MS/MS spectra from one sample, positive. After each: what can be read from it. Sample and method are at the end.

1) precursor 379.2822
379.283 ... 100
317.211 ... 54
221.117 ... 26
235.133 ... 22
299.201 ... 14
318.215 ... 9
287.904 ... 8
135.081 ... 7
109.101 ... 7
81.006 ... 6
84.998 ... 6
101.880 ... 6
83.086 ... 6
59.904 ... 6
Low-mass fragments fit 135.081 C9H11O+, 109.101 C8H13+, 83.086 C6H11+. It comes off at 285 s.

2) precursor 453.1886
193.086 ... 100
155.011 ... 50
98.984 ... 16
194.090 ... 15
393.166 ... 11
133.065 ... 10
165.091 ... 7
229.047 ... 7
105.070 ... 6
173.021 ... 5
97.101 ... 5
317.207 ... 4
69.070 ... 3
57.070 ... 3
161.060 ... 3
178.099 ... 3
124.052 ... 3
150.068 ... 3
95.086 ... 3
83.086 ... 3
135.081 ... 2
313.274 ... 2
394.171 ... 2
Tentatively C=CCc1cc(OC)c(OC(C)C(OC(C)=O)c2ccc(OC)c(OC)c2)c(OC)c1 (C24H30O7, [M+Na]+). Likely class: Benzene and substituted derivatives. It comes off at 318 s.
Chance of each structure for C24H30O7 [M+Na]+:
51% C=CCc1cc(OC)c(OC(C)C(OC(C)=O)c2ccc(OC)c(OC)c2)c(OC)c1
7% C=CCc1ccc(OC)c(OC(C)C(OC(C)=O)c2ccc(OC)c(OC)c2)c1OC
42% none of these
Annotated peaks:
m/z 229.047 C11H10NaO4+
m/z 193.086 C11H13O3+
m/z 173.021 C8H6NaO3+
m/z 165.091 C10H13O2+
m/z 133.065 C9H9O+
m/z 105.070 C8H9+
m/z 97.101 C7H13+

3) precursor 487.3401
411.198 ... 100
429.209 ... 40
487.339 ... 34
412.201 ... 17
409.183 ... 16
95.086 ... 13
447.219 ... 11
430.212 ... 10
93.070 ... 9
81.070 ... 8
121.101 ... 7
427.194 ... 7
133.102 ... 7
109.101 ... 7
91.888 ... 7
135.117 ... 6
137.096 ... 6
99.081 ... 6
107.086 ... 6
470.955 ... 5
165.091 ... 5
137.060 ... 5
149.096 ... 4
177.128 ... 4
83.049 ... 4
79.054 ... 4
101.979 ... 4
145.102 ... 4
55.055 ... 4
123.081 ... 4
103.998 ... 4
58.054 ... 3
Low-mass fragments fit 137.096 C9H13O+, 135.117 C10H15+, 133.102 C10H13+, 121.101 C9H13+, 109.101 C8H13+, 107.086 C8H11+, 99.081 C6H11O+, 95.086 C7H11+, 93.070 C7H9+, 81.070 C6H9+. It comes off at 295 s.

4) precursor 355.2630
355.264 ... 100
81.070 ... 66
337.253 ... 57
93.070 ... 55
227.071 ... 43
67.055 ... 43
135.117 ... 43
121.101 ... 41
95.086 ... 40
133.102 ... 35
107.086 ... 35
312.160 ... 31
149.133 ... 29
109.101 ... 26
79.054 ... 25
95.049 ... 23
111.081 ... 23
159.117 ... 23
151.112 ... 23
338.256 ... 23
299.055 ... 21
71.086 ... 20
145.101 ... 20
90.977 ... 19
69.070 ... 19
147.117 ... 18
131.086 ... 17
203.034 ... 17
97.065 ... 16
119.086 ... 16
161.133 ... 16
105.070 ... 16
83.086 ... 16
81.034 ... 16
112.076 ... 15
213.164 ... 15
Best ion formula, uncertain: C24H35O2+. May be an in-source fragment. It comes off at 300 s.
Annotated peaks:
m/z 355.264 precursor
m/z 337.253 C24H33O+ (loss of H2O)
m/z 213.164 C16H21+
m/z 161.133 C12H17+
m/z 159.117 C12H15+
m/z 151.112 C10H15O+
m/z 149.133 C11H17+
m/z 147.117 C11H15+
m/z 145.101 C11H13+
m/z 135.117 C10H15+
m/z 133.102 C10H13+
m/z 131.086 C10H11+
m/z 121.101 C9H13+
m/z 119.086 C9H11+
m/z 111.081 C7H11O+
m/z 109.101 C8H13+
m/z 107.086 C8H11+
m/z 105.070 C8H9+
m/z 97.065 C6H9O+
m/z 95.086 C7H11+
m/z 95.049 C6H7O+
m/z 93.070 C7H9+
m/z 83.086 C6H11+
m/z 81.070 C6H9+
m/z 81.034 C5H5O+
m/z 79.054 C6H7+
m/z 71.086 C5H11+
m/z 69.070 C5H9+
m/z 67.055 C5H7+

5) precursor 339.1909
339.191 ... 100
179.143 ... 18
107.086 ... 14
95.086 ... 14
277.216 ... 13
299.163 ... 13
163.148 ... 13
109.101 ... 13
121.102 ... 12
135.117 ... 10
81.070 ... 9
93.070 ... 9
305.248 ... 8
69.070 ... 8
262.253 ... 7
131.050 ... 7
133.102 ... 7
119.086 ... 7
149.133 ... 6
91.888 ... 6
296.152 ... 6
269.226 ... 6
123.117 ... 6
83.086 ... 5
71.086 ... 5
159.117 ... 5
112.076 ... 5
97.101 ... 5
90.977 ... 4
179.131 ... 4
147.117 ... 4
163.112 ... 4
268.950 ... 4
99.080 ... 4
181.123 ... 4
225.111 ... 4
Low-mass fragments fit 163.148 C12H19+, 163.112 C11H15O+, 159.117 C12H15+, 149.133 C11H17+, 147.117 C11H15+, 135.117 C10H15+, 133.102 C10H13+, 123.117 C9H15+, 121.102 C9H13+, 119.086 C9H11+, 112.076 C6H10NO+, 109.101 C8H13+, 107.086 C8H11+, 99.080 C6H11O+, 97.101 C7H13+, 95.086 C7H11+, 93.070 C7H9+, 83.086 C6H11+, 81.070 C6H9+, 71.086 C5H11+, 69.070 C5H9+. It comes off at 331 s.

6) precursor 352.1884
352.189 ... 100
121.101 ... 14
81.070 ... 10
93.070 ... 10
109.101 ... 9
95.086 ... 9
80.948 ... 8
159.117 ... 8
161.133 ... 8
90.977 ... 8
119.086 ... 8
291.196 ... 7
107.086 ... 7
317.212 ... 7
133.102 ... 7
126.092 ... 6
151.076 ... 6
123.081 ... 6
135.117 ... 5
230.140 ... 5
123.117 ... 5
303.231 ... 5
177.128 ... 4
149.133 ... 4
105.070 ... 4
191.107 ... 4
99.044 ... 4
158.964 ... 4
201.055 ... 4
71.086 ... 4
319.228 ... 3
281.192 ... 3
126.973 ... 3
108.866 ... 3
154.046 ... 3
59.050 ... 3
Tentatively Piperamide-C9:1, O=C(CCCCCCC=Cc1ccc2c(c1)OCO2)N1CCCC1 (C20H27NO3, [M+Na]+). Another ion of the same compound would help confirm this. It comes off at 319 s.
Annotated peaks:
m/z 352.189 precursor
m/z 201.055 C12H9O3+
m/z 191.107 C12H15O2+
m/z 177.128 C12H17O+
m/z 161.133 C12H17+
m/z 159.117 C12H15+
m/z 151.076 C9H11O2+
m/z 149.133 C11H17+
m/z 135.117 C10H15+
m/z 133.102 C10H13+
m/z 126.092 C7H12NO+
m/z 123.117 C9H15+
m/z 123.081 C8H11O+
m/z 121.101 C9H13+
m/z 119.086 C9H11+
m/z 109.101 C8H13+
m/z 107.086 C8H11+
m/z 105.070 C8H9+
m/z 99.044 C5H7O2+
m/z 95.086 C7H11+
m/z 93.070 C7H9+
m/z 81.070 C6H9+
m/z 71.086 C5H11+
m/z 59.050 C3H7O+

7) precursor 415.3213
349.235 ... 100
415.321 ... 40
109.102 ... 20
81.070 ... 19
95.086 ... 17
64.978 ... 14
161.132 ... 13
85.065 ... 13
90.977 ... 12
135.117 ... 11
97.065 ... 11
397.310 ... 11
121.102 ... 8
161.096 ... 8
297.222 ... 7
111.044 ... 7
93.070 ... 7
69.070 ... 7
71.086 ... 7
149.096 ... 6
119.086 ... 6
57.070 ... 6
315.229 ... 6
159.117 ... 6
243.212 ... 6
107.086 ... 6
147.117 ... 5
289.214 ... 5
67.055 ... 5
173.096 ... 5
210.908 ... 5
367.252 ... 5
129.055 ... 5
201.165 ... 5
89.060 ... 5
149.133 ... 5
Best ion formula, uncertain: C27H43O3+. It comes off at 316 s.

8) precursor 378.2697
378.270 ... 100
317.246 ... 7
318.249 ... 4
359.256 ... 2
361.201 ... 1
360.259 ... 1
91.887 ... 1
Neutral losses: H2O to 360.259, C2H4O2 to 318.249. It comes off at 297 s.

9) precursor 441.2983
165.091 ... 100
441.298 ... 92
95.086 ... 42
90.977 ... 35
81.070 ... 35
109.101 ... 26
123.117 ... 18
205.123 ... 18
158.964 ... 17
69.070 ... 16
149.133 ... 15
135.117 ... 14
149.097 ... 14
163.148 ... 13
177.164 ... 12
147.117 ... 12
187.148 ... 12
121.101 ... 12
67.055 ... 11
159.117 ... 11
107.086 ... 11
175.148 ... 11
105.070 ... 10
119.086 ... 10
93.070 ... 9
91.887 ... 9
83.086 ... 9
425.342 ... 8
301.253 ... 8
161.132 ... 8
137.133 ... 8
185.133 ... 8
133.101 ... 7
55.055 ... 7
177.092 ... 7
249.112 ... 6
Best ion formula, uncertain: C26H42NaO4+. It comes off at 330 s.
Chance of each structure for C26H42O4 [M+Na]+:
15% 11'-Carboxy-alpha-chromanol, Cc1c(C)c2c(c(C)c1O)CCC(C)(CCCC(C)CCCC(C)CCC(=O)O)O2
11% Cc1c(C)c2c(c(C)c1OCOCO)CCC(C)(C=CCC(C)CCCC(C)C)O2
74% none of these
Annotated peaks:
m/z 441.298 precursor
m/z 301.253 C21H33O+
m/z 249.112 C14H17O4+
m/z 205.123 C13H17O2+
m/z 187.148 C14H19+
m/z 185.133 C14H17+
m/z 177.164 C13H21+
m/z 177.092 C11H13O2+
m/z 175.148 C13H19+
m/z 165.091 C10H13O2+
m/z 163.148 C12H19+
m/z 161.132 C12H17+
m/z 159.117 C12H15+
m/z 149.133 C11H17+
m/z 149.097 C10H13O+
m/z 147.117 C11H15+
m/z 137.133 C10H17+
m/z 135.117 C10H15+
m/z 133.101 C10H13+
m/z 123.117 C9H15+
m/z 121.101 C9H13+
m/z 119.086 C9H11+
m/z 109.101 C8H13+
m/z 107.086 C8H11+
m/z 105.070 C8H9+
m/z 95.086 C7H11+
m/z 93.070 C7H9+
m/z 83.086 C6H11+
m/z 81.070 C6H9+
m/z 69.070 C5H9+
m/z 67.055 C5H7+
m/z 55.055 C4H7+

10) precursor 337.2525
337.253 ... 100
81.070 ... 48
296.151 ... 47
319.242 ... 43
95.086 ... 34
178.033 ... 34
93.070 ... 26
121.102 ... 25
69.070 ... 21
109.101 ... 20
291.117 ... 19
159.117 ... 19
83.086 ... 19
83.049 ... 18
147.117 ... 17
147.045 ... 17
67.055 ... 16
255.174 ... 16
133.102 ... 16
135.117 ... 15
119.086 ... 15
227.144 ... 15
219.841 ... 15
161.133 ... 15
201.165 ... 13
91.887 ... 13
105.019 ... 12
Best ion formula, uncertain: C24H33O+. It comes off at 282 s.
Annotated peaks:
m/z 337.253 precursor
m/z 319.242 C24H31+ (loss of H2O)
m/z 255.174 C18H23O+ (loss of C6H10)
m/z 227.144 C16H19O+
m/z 201.165 C15H21+
m/z 161.133 C12H17+
m/z 159.117 C12H15+
m/z 147.117 C11H15+
m/z 135.117 C10H15+
m/z 133.102 C10H13+
m/z 121.102 C9H13+
m/z 119.086 C9H11+
m/z 109.101 C8H13+
m/z 95.086 C7H11+
m/z 93.070 C7H9+
m/z 83.086 C6H11+
m/z 83.049 C5H7O+
m/z 81.070 C6H9+
m/z 69.070 C5H9+
m/z 67.055 C5H7+

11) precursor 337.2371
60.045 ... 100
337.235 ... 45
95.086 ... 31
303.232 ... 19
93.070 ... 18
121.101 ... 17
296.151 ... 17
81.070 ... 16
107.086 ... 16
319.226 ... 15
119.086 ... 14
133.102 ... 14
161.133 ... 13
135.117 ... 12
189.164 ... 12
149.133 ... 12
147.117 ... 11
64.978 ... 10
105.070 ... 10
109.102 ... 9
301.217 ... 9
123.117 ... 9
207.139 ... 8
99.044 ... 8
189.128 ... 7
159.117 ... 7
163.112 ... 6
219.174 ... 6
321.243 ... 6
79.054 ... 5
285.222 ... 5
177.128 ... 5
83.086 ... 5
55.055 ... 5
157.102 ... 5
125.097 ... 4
Composition C20H33O4+; not identified further. It comes off at 317 s.
Annotated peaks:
m/z 337.235 precursor
m/z 301.217 C20H29O2+ (loss of 2 H2O)
m/z 219.174 C15H23O+
m/z 207.139 C13H19O2+
m/z 189.164 C14H21+
m/z 189.128 C13H17O+
m/z 177.128 C12H17O+
m/z 163.112 C11H15O+
m/z 161.133 C12H17+
m/z 159.117 C12H15+
m/z 157.102 C12H13+
m/z 149.133 C11H17+
m/z 147.117 C11H15+
m/z 135.117 C10H15+
m/z 133.102 C10H13+
m/z 125.097 C8H13O+
m/z 123.117 C9H15+
m/z 121.101 C9H13+
m/z 119.086 C9H11+
m/z 109.102 C8H13+
m/z 107.086 C8H11+
m/z 105.070 C8H9+
m/z 99.044 C5H7O2+
m/z 95.086 C7H11+
m/z 93.070 C7H9+
m/z 83.086 C6H11+
m/z 81.070 C6H9+
m/z 79.054 C6H7+
m/z 55.055 C4H7+

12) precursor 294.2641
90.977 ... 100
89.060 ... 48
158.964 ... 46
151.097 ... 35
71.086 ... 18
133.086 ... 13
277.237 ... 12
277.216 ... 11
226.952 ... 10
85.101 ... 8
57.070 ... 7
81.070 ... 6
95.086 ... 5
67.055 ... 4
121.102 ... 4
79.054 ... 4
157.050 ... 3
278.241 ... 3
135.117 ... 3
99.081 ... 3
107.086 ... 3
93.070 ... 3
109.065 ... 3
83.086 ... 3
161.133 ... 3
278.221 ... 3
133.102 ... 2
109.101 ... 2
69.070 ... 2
Likely formula C15H32O4 ([M+NH4]+, ion C15H36NO4+). Much of the strong signal is not assigned to this ion. It comes off at 303 s.

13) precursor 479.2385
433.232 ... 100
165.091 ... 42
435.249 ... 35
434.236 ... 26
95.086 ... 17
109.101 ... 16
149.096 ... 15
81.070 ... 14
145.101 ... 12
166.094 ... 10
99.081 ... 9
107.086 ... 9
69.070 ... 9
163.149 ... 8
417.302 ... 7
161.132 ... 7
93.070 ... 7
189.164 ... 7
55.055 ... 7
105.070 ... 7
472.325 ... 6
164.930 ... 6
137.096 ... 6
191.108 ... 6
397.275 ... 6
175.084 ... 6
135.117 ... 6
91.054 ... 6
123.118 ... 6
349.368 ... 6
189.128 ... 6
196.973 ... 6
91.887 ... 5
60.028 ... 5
Neutral losses: CO2 to 435.249, CH2O2 to 433.232. Low-mass fragments fit 165.091 C10H13O2+, 163.149 C12H19+, 161.132 C12H17+, 149.096 C10H13O+, 145.101 C11H13+, 137.096 C9H13O+, 135.117 C10H15+, 109.101 C8H13+, 107.086 C8H11+, 105.070 C8H9+, 99.081 C6H11O+, 95.086 C7H11+, 93.070 C7H9+, 91.054 C7H7+, 81.070 C6H9+, 69.070 C5H9+, 55.055 C4H7+. It comes off at 287 s.

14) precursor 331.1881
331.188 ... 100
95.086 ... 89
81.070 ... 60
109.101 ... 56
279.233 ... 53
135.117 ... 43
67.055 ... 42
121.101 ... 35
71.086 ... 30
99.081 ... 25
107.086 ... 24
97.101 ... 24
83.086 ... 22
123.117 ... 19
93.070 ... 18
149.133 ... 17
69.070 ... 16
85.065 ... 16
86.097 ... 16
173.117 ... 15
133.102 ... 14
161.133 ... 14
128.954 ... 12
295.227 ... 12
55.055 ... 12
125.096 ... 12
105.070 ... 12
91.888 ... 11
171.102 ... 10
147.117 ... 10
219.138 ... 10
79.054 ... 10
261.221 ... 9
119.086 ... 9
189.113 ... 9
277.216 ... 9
Low-mass fragments fit 171.102 C9H15O3+, 161.133 C12H17+, 149.133 C11H17+, 147.117 C11H15+, 135.117 C10H15+, 133.102 C10H13+, 125.096 C8H13O+, 123.117 C9H15+, 121.101 C9H13+, 119.086 C9H11+, 109.101 C8H13+, 107.086 C8H11+, 105.070 C8H9+, 99.081 C6H11O+, 97.101 C7H13+, 95.086 C7H11+, 93.070 C7H9+, 86.097 C5H12N+, 85.065 C5H9O+, 83.086 C6H11+, 81.070 C6H9+, 79.054 C6H7+, 71.086 C5H11+, 69.070 C5H9+, 67.055 C5H7+, 55.055 C4H7+. It comes off at 284 s.

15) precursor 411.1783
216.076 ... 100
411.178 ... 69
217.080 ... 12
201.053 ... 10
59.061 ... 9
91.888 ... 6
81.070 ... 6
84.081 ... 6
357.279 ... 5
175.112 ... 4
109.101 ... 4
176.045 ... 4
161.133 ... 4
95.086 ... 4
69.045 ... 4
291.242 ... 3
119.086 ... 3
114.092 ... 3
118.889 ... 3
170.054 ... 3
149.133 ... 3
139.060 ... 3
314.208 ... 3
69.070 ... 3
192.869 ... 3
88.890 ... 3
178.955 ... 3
Tentatively C=CCc1cc(OC)c(OC(C)C(O)c2ccc(OC)c(OC)c2)c(OC)c1 or a related isomer (C22H28O6, [M+Na]+). It comes off at 305 s.
Chance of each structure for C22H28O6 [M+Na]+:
33% C=CCc1cc(OC)c(OC(C)C(O)c2ccc(OC)c(OC)c2)c(OC)c1
10% C=CCc1cc(OC)c(OC(C)C(OC)c2ccc(O)c(OC)c2)c(OC)c1
57% none of these
Annotated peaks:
m/z 411.178 precursor
m/z 216.076 C11H13NaO3+•
m/z 201.053 C10H10NaO3+
m/z 175.112 C12H15O+
m/z 109.101 C8H13+
m/z 81.070 C6H9+

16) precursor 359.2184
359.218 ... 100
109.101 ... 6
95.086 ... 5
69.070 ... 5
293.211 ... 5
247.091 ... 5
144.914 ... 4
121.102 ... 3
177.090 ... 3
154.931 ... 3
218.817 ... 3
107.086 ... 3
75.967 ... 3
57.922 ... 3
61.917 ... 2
Best ion formula, uncertain: C20H32NaO4+. Another ion of the same compound would help confirm this. It comes off at 291 s.
Annotated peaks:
m/z 359.218 precursor
m/z 293.211 C18H29O3+ (loss of C2H3NaO)
m/z 121.102 C9H13+
m/z 109.101 C8H13+
m/z 107.086 C8H11+
m/z 95.086 C7H11+
m/z 69.070 C5H9+

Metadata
Source: Homo sapiens
Instrument: Q Exactive
Method: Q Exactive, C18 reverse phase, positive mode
Treatment: vegan diet
Material: feces
Material form: aqueous
Extract: methanol-water (1:1)
Data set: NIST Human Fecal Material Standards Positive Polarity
